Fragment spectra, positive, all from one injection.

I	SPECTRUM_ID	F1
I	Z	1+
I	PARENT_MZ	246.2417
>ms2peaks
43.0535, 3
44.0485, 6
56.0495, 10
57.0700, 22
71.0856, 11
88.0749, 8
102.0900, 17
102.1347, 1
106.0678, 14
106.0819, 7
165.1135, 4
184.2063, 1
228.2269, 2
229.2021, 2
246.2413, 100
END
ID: Composition C14H32NO2+; not identified further.
Structure candidates, most likely first: Myristic acid, CCCCCCCCCCCCCC(=O)O as [M+NH4]+ 0.28; 2-[decyl(2-hydroxyethyl)amino]ethanol, CCCCCCCCCCN(CCO)CCO as [M+H]+ 0.07; none of these 0.65
Peak formulas, by exact mass: 43.0535: C3H7+; 44.0485: C2H6N+; 56.0495: C3H6N+; 57.0700: C4H9+; 71.0856: C5H11+; 88.0749: C4H10NO+; 246.2413: C14H32NO2+ precursor

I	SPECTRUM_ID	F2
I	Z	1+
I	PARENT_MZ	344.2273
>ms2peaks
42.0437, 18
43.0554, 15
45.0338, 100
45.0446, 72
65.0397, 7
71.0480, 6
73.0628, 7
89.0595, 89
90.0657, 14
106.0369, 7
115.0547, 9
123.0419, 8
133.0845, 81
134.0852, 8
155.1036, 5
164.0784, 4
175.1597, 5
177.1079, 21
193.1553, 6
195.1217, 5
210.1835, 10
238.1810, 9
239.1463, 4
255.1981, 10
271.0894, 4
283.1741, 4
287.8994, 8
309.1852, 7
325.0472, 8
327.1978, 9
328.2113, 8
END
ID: Fragments with one fitting formula: 115.0547 C9H7+, 89.0595 C4H9O2+, 45.0338 C2H5O+. Possible markers: 89.0595 (polyethylene glycol unit). No formula scored well. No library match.

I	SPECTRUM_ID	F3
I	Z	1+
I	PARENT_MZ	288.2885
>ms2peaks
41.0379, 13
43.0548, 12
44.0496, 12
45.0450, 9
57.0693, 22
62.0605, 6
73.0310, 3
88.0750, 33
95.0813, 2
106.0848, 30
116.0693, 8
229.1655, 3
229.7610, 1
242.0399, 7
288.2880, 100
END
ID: Ion C17H38NO2+, likely [M+H]+ of C17H37NO2; structure open.
Structure candidates for C17H34O2 [M+NH4]+, most likely first: Methyl hexadecanoate, CCCCCCCCCCCCCCCC(=O)OC 0.16; FA 17:0, CCCCCCCCCCCCCCCCC(=O)O 0.04; none of these 0.80
Peak formulas, by exact mass: 41.0379: C3H5+; 43.0548: C3H7+; 44.0496: C2H6N+; 57.0693: C4H9+; 62.0605: C2H8NO+; 88.0750: C4H10NO+; 288.2880: C17H38NO2+ precursor

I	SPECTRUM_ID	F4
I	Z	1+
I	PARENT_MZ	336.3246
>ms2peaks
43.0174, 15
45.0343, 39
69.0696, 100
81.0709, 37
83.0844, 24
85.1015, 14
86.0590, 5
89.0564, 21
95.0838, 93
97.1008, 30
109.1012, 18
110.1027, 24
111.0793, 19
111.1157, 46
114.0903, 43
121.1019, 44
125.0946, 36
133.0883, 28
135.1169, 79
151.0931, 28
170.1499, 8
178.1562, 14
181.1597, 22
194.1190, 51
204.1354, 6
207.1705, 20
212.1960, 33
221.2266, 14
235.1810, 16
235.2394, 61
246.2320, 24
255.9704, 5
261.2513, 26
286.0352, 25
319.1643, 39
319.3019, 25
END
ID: Ion formula probably C22H42NO+. The call may need more than this one scan.

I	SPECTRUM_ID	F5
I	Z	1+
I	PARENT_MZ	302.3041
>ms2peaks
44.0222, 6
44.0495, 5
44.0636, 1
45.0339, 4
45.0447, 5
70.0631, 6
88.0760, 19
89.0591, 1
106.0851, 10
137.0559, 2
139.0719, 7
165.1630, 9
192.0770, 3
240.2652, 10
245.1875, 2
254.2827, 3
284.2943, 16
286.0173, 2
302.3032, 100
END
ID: Ion C18H40NO2+, likely [M+H]+ of C18H39NO2; structure open.
Peak formulas, by exact mass: 44.0495: C2H6N+; 45.0339: C2H5O+; 88.0760: C4H10NO+; 106.0851: C4H12NO2+; 165.1630: C12H21+; 254.2827: C17H36N+ (CH4O2 lost); 284.2943: C18H38NO+ (H2O lost); 302.3032: C18H40NO2+ precursor

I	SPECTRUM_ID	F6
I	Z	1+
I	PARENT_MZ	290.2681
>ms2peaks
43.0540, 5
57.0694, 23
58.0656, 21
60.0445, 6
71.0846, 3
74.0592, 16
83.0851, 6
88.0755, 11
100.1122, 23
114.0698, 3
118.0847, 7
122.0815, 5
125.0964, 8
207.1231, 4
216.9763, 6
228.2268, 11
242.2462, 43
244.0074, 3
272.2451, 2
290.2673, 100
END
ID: [M+H]+ of C16H35NO3; a weak lead is N,N-bis(2-hydroxyethyl)dodecan-1-amine oxide, CCCCCCCCCCCC[N+]([O-])(CCO)CCO or something close to it. Class: Organonitrogen compounds.
Structure candidates for C16H35NO3 [M+H]+, most likely first: N,N-bis(2-hydroxyethyl)dodecan-1-amine oxide, CCCCCCCCCCCC[N+]([O-])(CCO)CCO 0.60; none of these 0.40
Peak formulas, by exact mass: 43.0540: C3H7+; 57.0694: C4H9+; 58.0656: C3H8N+; 60.0445: C2H6NO+; 71.0846: C5H11+; 74.0592: C3H8NO+; 83.0851: C6H11+; 88.0755: C4H10NO+; 100.1122: C6H14N+; 122.0815: C4H12NO3+; 125.0964: C8H13O+; 242.2462: C15H32NO+ (CH4O2 lost); 290.2673: C16H36NO3+ precursor

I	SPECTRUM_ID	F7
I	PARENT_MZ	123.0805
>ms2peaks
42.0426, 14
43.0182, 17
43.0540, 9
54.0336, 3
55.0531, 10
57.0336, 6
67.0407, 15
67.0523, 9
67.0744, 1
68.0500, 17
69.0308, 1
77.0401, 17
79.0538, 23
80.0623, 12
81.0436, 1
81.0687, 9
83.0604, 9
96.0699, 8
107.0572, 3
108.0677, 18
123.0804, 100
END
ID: Ion C8H11O+, likely [M+H]+ of C8H10O; structure open.

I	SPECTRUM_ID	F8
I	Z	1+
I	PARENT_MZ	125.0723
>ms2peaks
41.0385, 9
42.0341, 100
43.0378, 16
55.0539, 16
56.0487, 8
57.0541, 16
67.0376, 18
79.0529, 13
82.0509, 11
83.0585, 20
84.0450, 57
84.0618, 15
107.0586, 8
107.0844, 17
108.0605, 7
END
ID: Fragments with one fitting formula: 84.0450 C4H6NO+, 55.0539 C4H7+, 42.0341 C2H4N+, 41.0385 C3H5+. Possible markers: 84.0450 (glutamate or glutamine fragment). No formula scored well. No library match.

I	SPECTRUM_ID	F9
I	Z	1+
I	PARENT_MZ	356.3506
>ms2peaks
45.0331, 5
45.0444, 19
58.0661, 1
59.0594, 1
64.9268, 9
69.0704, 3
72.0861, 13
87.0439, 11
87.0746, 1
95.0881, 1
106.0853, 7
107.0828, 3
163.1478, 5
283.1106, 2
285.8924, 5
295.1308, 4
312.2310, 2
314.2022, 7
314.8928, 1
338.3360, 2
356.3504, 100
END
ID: Fragments with one fitting formula: 106.0853 C4H12NO2+, 87.0439 C4H7O2+, 69.0704 C5H9+, 59.0594 C2H7N2+, 58.0661 C3H8N+, 45.0331 C2H5O+. No formula scored well. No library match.

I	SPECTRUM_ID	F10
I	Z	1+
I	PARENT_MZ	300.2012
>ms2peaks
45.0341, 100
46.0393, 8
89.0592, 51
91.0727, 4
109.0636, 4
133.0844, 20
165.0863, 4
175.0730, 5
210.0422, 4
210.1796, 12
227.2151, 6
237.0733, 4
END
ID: Likely Hexaethylene glycol, OCCOCCOCCOCCOCCOCCO (C12H26O7, [M+NH4]+).
Structure candidates for C12H26O7 [M+NH4]+, most likely first: Hexaethylene glycol, OCCOCCOCCOCCOCCOCCO 0.88; none of these 0.12
Peak formulas, by exact mass: 45.0341: C2H5O+; 89.0592: C4H9O2+ (*CCOCCO)

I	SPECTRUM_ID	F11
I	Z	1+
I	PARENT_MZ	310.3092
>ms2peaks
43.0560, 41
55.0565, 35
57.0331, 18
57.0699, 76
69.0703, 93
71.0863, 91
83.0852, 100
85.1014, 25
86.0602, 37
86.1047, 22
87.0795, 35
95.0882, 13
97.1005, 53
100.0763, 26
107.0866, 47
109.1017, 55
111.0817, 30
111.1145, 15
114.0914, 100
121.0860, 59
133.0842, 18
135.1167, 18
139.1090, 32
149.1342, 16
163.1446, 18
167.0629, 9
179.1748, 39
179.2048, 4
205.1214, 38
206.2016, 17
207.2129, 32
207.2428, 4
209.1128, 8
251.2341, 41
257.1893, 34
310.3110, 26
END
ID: A weak lead: FA 20:1 amide, C20H39NO, [M+H]+.
Peak formulas, by exact mass: 57.0331: C3H5O+; 57.0699: C4H9+; 69.0703: C5H9+; 71.0863: C5H11+; 83.0852: C6H11+; 85.1014: C6H13+; 86.0602: C4H8NO+; 87.0795: C5H11O+; 97.1005: C7H13+; 100.0763: C5H10NO+; 109.1017: C8H13+; 114.0914: C6H12NO+; 135.1167: C10H15+; 310.3110: C20H40NO+ precursor

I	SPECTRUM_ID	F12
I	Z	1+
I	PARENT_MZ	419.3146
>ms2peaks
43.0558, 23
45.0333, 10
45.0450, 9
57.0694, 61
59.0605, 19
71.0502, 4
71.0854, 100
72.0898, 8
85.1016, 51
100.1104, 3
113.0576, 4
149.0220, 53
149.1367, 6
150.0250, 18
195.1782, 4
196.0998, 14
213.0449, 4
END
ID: Ion formula probably C26H43O4+. The call may need more than this one scan.
Peak formulas, by exact mass: 45.0333: C2H5O+; 57.0694: C4H9+; 71.0854: C5H11+; 85.1016: C6H13+; 149.0220: C8H5O3+

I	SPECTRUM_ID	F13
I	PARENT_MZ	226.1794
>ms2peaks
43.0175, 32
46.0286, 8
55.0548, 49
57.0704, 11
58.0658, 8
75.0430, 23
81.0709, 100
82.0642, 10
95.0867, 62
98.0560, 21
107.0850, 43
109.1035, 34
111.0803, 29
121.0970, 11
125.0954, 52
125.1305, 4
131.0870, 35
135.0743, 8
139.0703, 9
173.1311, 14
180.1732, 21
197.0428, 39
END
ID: Ion C13H24NO2+, likely [M+H]+ of C13H23NO2; structure open.

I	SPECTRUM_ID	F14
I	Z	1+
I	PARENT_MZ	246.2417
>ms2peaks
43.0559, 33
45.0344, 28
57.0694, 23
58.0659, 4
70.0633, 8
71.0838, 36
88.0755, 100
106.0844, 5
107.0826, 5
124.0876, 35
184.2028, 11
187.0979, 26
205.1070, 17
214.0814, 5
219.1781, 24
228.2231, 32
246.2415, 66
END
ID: Ion formula probably C14H32NO2+.

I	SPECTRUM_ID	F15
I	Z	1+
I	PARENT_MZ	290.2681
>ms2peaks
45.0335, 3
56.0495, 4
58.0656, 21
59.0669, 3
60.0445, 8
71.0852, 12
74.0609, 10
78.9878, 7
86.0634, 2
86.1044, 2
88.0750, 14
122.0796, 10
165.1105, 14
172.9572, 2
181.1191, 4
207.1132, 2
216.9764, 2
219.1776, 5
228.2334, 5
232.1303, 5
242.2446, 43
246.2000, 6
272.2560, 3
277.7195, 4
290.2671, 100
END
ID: Ion C16H36NO3+, likely [M+H]+ of C16H35NO3; structure open.

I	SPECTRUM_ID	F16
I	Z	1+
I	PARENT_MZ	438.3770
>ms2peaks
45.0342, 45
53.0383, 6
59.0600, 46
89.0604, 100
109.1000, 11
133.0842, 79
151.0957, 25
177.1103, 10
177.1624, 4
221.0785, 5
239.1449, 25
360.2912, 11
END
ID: Fragments with one fitting formula: 89.0604 C4H9O2+, 59.0600 C2H7N2+, 53.0383 C4H5+, 45.0342 C2H5O+. Possible markers: 89.0604 (polyethylene glycol unit). No formula scored well. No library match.

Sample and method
Species: Homo sapiens
Mass spectrometer: 6545 Q-TOF LC/MS
Study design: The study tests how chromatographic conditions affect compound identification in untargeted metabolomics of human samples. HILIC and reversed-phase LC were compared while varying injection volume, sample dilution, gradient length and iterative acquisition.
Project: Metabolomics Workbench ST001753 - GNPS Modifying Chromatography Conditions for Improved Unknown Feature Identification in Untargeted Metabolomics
